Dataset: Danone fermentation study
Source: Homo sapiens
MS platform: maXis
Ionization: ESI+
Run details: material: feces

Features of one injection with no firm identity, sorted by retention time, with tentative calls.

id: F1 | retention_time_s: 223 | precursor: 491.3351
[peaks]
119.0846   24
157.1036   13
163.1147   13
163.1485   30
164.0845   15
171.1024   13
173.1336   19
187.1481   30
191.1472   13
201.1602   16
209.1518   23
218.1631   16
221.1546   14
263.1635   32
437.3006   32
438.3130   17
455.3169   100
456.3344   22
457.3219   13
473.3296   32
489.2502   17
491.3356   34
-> Best ion formula, uncertain: C29H47O6+.

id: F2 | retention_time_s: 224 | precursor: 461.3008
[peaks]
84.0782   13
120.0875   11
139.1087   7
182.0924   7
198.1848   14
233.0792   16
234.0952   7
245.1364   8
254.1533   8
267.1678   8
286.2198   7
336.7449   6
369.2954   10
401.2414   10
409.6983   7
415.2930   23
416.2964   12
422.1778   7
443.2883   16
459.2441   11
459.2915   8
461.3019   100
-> Losses from the precursor: H2O to 443.2883, CH2O2 to 415.2930. No formula scored well. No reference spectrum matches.

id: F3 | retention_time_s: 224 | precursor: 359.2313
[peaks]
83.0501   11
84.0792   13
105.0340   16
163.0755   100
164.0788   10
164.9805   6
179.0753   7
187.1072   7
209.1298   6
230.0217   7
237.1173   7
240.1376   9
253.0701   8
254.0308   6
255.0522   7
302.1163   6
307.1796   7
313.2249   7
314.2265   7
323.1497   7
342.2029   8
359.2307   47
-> Fragments with one fitting formula: 84.0792 C5H10N+. No formula scored well. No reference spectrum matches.

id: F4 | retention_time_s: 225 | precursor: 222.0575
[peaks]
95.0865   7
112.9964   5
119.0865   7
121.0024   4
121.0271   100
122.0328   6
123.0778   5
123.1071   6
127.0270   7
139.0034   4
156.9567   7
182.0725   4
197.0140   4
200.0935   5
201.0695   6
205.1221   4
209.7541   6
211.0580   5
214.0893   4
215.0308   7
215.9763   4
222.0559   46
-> Formula candidates: C11H12NO2S+ 0.22. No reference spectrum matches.

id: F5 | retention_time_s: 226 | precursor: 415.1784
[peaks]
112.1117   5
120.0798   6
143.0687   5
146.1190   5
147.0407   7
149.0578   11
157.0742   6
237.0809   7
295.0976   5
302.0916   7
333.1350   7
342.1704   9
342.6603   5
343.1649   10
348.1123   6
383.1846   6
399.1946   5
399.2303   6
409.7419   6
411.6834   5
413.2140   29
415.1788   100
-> Fragments with one fitting formula: 120.0798 C8H10N+, 112.1117 C7H14N+. Often a marker: 120.0798 (phenylalanine immonium); isomers are possible. No formula scored well. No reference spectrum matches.

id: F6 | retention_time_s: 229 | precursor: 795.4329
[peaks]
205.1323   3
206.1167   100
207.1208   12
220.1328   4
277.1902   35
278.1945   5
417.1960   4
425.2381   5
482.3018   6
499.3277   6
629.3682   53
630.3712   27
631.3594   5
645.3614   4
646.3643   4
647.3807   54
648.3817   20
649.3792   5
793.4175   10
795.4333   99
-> Tentatively O=C(CCc1ccc(O)cc1)NCCCN(CCCCN(CCCNC(=O)CCc1ccc(O)cc1)C(=O)CCc1ccc(O)cc1)C(=O)CCc1ccc(O)cc1 (C46H58N4O8, [M+H]+).
Fragment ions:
795.4333 C46H59N4O8+ precursor
482.3018 C33H40NO2+
277.1902 C16H25N2O2+
220.1328 C13H18NO2+
206.1167 C12H16NO2+
Possible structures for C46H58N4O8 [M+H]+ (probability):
O=C(CCc1ccc(O)cc1)NCCCN(CCCCN(CCCNC(=O)CCc1ccc(O)cc1)C(=O)CCc1ccc(O)cc1)C(=O)CCc1ccc(O)cc1 (53%)
other (47%)

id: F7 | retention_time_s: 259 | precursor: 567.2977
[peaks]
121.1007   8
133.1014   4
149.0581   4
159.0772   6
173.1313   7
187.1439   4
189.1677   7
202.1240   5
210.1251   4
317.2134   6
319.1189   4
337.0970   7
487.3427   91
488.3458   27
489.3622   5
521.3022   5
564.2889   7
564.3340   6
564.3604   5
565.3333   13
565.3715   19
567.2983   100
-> Best ion formula, uncertain: C30H47O8S+. A better scan would help confirm this.

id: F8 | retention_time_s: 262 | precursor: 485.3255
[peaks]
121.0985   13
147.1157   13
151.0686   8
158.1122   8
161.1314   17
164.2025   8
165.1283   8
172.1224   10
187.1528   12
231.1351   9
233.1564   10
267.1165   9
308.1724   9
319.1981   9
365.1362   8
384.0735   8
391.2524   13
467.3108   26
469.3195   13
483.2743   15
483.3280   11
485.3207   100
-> The ion is C30H45O5+.

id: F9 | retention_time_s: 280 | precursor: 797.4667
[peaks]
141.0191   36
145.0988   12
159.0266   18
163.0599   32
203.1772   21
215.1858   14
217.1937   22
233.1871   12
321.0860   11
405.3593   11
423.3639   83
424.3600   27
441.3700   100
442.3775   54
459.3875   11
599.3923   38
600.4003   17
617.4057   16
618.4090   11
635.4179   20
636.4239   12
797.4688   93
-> Tentatively Soyasaponin III, CC1(C)CC(O)C2(C)CCC3(C)C(=CCC4C5(C)CCC(OC6OC(C(=O)O)C(O)C(O)C6OC6OC(CO)C(O)C(O)C6O)C(C)(CO)C5CCC43C)C2C1 or a related isomer (C42H68O14, [M+H]+). A better scan would help confirm this.
Fragment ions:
797.4688 C42H69O14+ precursor
618.4090 C36H58O8+•
617.4057 C29H61O13+
442.3775 C30H50O2+•
441.3700 C30H49O2+
233.1871 C16H25O+
217.1937 C16H25+
203.1772 C15H23+
163.0599 C6H11O5+
Possible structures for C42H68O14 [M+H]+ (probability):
Soyasaponin III, CC1(C)CC(O)C2(C)CCC3(C)C(=CCC4C5(C)CCC(OC6OC(C(=O)O)C(O)C(O)C6OC6OC(CO)C(O)C(O)C6O)C(C)(CO)C5CCC43C)C2C1 (34%)
CC1(C)CC2C3=CCC4C5(C)CCC(OC6OC(C(=O)O)C(O)C(O)C6OC6OC(CO)C(O)C(O)C6O)C(C)(CO)C5CCC4(C)C3(C)CCC2(C)CC1O (12%)
other (54%)

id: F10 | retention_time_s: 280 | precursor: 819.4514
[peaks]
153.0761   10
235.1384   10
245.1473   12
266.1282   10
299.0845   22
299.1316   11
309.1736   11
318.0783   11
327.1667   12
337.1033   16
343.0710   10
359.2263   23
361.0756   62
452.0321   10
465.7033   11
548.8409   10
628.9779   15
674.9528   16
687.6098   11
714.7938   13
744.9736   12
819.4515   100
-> Best ion formula, uncertain: C42H68NaO14+.

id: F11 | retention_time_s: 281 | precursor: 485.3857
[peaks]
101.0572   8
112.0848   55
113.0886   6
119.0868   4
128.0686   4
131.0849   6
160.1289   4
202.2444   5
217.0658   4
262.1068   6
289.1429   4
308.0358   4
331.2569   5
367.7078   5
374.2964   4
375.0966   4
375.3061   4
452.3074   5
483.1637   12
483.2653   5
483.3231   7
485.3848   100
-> Fragments with one fitting formula: 131.0849 C10H11+. No formula scored well. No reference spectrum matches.

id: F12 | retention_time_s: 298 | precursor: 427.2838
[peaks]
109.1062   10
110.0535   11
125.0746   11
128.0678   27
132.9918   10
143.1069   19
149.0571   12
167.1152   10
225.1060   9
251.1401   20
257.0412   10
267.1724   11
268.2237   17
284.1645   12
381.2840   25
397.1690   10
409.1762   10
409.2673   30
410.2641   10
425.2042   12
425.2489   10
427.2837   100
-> Best ion formula, uncertain: C27H39O4+.

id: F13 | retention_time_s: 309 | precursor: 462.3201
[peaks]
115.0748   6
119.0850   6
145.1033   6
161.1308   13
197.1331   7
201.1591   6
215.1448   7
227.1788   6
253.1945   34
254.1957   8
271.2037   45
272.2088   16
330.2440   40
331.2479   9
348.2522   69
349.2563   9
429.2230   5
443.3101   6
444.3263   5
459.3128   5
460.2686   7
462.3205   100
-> C27H44NO5+; most likely C27H43NO5 as [M+H]+. No structure assigned.
Fragment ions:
462.3205 C27H44NO5+ precursor
348.2522 C21H34NO3+
271.2037 C19H27O+
253.1945 C19H25+
227.1788 C17H23+
161.1308 C12H17+
119.0850 C9H11+
115.0748 C6H11O2+

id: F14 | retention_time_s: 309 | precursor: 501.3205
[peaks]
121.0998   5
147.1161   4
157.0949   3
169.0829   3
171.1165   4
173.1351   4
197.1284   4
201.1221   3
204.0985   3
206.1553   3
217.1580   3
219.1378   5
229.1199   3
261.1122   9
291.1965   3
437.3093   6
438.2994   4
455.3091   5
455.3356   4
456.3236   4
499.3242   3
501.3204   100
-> Best ion formula, uncertain: C30H45O6+.

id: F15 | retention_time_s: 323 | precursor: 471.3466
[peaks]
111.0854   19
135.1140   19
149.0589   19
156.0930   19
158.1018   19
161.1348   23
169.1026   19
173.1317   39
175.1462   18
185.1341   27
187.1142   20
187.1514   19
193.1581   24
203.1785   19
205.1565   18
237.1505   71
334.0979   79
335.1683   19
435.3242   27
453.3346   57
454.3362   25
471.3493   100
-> Losses from the precursor: H2O to 453.3346, 2 H2O to 435.3242. Fragments with one fitting formula: 173.1317 C13H17+. No formula scored well. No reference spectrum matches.
